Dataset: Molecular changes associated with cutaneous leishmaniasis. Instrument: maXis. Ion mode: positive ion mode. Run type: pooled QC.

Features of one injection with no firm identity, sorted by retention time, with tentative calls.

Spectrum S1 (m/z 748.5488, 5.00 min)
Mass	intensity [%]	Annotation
86.0994	25
104.1089	2
125.0019	18
184.0752	100	C12H10NO+
185.0792	4
748.5468	2	precursor
Assignment: Likely the lipid PC 32:1;O (C40H78NO9P, [M+H]+). Estimated probability 0.81.

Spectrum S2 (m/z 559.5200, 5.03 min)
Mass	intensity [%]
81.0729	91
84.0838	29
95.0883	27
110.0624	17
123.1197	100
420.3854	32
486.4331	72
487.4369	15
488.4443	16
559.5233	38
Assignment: Formula: undetermined. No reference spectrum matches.

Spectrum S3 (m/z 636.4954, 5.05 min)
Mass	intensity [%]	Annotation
86.0993	45
87.1030	4
98.9868	4
104.1085	35	C5H14NO+
125.0023	44
143.0128	4
184.0757	100	C12H10NO+
185.0803	8
453.4305	2
636.5002	12	precursor
Assignment: Tentatively the lipid LPC 26:0 (C34H70NO7P, [M+H]+). Estimated probability 0.56.

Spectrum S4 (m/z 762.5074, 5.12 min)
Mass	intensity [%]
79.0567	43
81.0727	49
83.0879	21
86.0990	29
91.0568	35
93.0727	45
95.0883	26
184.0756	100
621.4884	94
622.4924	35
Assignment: The ion is C43H73NO8P+. Much of the strong signal is not assigned to this ion.

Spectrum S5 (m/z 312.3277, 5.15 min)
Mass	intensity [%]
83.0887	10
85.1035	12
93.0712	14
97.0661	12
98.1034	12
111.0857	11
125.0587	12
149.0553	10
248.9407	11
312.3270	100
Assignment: Best ion formula, uncertain: C20H42NO+. This spectrum alone may not be enough to confirm it.

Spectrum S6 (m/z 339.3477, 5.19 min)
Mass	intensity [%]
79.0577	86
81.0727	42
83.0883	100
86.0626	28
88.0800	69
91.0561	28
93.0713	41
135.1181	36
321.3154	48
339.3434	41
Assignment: Small ions: 135.1181 C10H15+. Formula: undetermined. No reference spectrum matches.

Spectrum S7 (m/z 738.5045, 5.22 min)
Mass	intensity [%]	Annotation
81.0722	13
86.0996	37
91.0562	9
93.0734	8
95.0886	8
125.0021	22
184.0756	100	C12H10NO+
185.0803	12
311.2610	6
597.4915	22	C39H65O4+
Assignment: The ion is C41H73NO8P+. Class: Glycerophospholipids. This scan alone may not settle the call. Estimated probability 0.96.

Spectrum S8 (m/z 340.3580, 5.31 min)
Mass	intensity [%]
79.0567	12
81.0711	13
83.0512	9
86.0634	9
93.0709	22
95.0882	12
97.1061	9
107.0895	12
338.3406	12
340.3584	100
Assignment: Best ion formula, uncertain: C22H46NO+.

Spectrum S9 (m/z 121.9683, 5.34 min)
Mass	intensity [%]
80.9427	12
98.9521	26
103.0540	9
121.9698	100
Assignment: Likely inorganic or metal-containing ion. This scan alone may not settle the call. Estimated probability 0.68.

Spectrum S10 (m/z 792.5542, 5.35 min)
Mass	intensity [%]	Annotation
79.0567	3
86.0992	22
91.0564	2
125.0018	17
184.0755	100	C12H10NO+
185.0792	6
647.5043	2
648.5092	3
792.5542	3	precursor
Assignment: Best ion formula, uncertain: C45H79NO8P+. Class: Glycerophospholipids. This scan alone may not settle the call. Estimated probability 0.89.

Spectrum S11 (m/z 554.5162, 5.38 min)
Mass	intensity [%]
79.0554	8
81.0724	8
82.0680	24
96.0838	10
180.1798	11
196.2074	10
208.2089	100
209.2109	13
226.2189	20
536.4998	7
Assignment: The ion is C34H68NO4+. Much of the strong signal is not assigned to this ion.

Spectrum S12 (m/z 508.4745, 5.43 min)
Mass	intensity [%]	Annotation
79.0544	17	C6H7+
81.0728	13
82.0673	55
95.0866	11	C7H11+
224.2389	13	C15H30N+
236.2387	100	C16H30N+
237.2437	24
250.2553	11	C17H32N+
254.2485	12	C16H32NO+
264.2700	10	C18H34N+
Assignment: Tentatively the lipid Cer 32:2;O2 (C32H61NO3, [M+H]+). Estimated probability 0.64.

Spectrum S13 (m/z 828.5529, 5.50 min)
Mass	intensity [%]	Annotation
79.0563	3
86.0990	41
125.0025	18
146.9840	14	C4H4O4P+
184.0756	100	C12H10NO+
185.0781	5
645.4861	11
646.4898	7
769.4780	10	C43H71NaO8P+ (C3H9N lost)
828.5536	9	precursor
Assignment: Best ion formula, uncertain: C46H80NNaO8P+. Class: Glycerophospholipids. Estimated probability 0.85.

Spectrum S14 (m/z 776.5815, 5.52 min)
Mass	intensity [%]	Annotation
86.0992	29
104.1087	3
125.0018	23
184.0755	100	C12H10NO+
185.0782	3
Assignment: C42H83NO9P+; most likely C42H82NO9P as [M+H]+. No structure assigned. Class: Glycerophospholipids. Estimated probability 0.85.

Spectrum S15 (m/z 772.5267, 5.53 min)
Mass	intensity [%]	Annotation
86.0993	20
125.0019	17
184.0756	100	C12H10NO+
185.0787	4
Assignment: Best ion formula, uncertain: C45H75NO7P+. This ion alone may not settle the call. Estimated probability 0.79.

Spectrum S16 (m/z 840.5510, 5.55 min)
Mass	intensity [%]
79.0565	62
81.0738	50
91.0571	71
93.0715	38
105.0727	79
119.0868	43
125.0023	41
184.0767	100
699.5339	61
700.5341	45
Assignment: Best ion formula, uncertain: C49H79NO8P+.

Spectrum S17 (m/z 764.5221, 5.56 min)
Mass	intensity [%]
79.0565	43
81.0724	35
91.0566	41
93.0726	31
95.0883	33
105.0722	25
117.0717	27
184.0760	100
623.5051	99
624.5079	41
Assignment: The ion is C41H76NNaO8P+. This ion alone may not settle the call. Much of the strong signal is not assigned to this ion.

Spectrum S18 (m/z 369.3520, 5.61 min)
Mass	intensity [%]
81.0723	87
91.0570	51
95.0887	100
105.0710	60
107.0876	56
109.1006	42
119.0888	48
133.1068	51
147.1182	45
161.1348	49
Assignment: The ion is C27H45+. Much of the strong signal is not assigned to this ion.

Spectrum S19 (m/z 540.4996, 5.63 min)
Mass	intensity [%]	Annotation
79.0572	5
81.0731	7
82.0683	25
95.0879	5
96.0838	8
238.2550	21	C16H32N+
250.2551	100	C17H32N+
251.2576	17
268.2622	11	C17H34NO+
522.4951	4
Assignment: The ion is C33H66NO4+. This scan alone may not settle the call. Estimated probability 0.97.

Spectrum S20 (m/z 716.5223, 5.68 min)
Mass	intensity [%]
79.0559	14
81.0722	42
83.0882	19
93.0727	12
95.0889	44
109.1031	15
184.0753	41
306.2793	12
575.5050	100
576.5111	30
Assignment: The ion is C39H75NO8P+. This scan alone may not settle the call.

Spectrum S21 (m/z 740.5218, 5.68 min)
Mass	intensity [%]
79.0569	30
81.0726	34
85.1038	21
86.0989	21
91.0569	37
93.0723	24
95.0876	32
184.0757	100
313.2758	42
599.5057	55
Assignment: The ion is C41H75NO8P+.

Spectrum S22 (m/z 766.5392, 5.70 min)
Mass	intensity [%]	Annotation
79.0571	24
86.0989	30
91.0566	23
93.0722	26
95.0881	23
125.0013	18	C2H6O4P+
184.0758	100	C12H10NO+
339.2906	23	C21H39O3+
625.5203	47	C41H69O4+
626.5231	35
Assignment: The ion is C43H77NO8P+. Class: Glycerophospholipids. This scan alone may not settle the call. Estimated probability 0.96.

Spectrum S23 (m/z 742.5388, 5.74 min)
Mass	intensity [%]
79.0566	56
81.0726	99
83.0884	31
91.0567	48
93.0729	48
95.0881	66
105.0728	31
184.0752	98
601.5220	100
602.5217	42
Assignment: The ion is C41H77NO8P+. This scan alone may not settle the call. Much of the strong signal is not assigned to this ion.

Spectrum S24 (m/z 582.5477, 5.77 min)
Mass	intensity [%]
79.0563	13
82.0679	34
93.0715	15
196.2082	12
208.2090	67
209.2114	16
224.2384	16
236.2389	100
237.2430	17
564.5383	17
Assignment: Likely the lipid Cer 36:1;O3 (C36H71NO4, [M+H]+). Much of the strong signal is not assigned to this ion.

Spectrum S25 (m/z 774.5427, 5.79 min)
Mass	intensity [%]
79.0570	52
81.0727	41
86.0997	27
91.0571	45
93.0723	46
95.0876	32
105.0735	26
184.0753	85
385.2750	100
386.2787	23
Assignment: The ion is C45H77NO7P+. Much of the strong signal is not assigned to this ion.

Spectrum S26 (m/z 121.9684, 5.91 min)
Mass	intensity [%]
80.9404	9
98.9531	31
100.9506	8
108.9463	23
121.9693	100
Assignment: Likely inorganic or metal-containing ion. Estimated probability 0.80.

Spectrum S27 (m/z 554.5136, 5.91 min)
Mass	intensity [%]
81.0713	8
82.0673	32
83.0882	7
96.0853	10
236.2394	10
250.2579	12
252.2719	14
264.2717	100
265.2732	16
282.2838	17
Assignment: Best ion formula, uncertain: C34H68NO4+. This scan alone may not settle the call. Much of the strong signal is not assigned to this ion.

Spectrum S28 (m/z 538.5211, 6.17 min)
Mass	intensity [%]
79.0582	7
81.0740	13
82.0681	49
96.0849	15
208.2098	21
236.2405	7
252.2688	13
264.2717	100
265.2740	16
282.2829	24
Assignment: Tentatively the lipid Cer 34:1;O2 (C34H67NO3, [M+H]+). Much of the strong signal is not assigned to this ion.

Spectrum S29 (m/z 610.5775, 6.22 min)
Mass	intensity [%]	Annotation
81.0613	7
82.0685	24
93.0720	6
96.0838	6
208.2090	35
236.2395	100	C16H30N+
237.2435	14
254.2506	25
264.2721	14
592.5679	17	C38H74NO3+ (H2O lost)
Assignment: C38H76NO4+; most likely C38H75NO4 as [M+H]+. No structure assigned. Estimated probability 0.95.

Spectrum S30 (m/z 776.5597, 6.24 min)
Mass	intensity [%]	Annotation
79.0575	16
81.0730	11
86.0998	28
91.0571	15
93.0727	10
95.0880	11
125.0018	25
184.0760	100	C12H10NO+
385.2758	21	C25H37O3+
386.2814	7
Assignment: Best ion formula, uncertain: C45H79NO7P+.

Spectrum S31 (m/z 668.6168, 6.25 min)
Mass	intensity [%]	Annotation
81.0740	28
82.0671	25
83.0874	9
95.0880	10
236.2399	70
238.2507	11
250.2553	100	C17H32N+
251.2571	10
254.2493	16	C16H32NO+
268.2653	25	C17H34NO+
Assignment: Best ion formula, uncertain: C41H82NO5+. This scan alone may not settle the call. Estimated probability 0.72.

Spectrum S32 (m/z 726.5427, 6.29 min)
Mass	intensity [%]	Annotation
79.0573	16
81.0733	17
86.0993	23
91.0576	9
95.0882	12
107.0884	7
125.0019	21
184.0753	100	C12H10NO+
337.2769	8
339.2892	13	C21H39O3+
Assignment: Best ion formula, uncertain: C41H77NO7P+. Class: Glycerophospholipids. Estimated probability 0.75.

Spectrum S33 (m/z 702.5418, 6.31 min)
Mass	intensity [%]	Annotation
81.0719	4
83.0874	3
86.0992	22
95.0880	8
104.1108	4
125.0018	21
143.0121	2
184.0760	100	C12H10NO+
185.0772	5
339.2945	8
Assignment: C39H77NO7P+; most likely C39H76NO7P as [M+H]+. No structure assigned. Class: Glycerophospholipids. This scan alone may not settle the call. Estimated probability 0.89.

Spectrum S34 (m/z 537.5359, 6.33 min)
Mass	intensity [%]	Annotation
81.0725	2
264.2719	3
281.2983	11
282.2814	100	C18H36NO+
283.2840	18
299.3070	8	C18H39N2O+
537.5368	4	precursor
Assignment: Best ion formula, uncertain: C34H69N2O2+. This ion alone may not settle the call. Estimated probability 0.68.
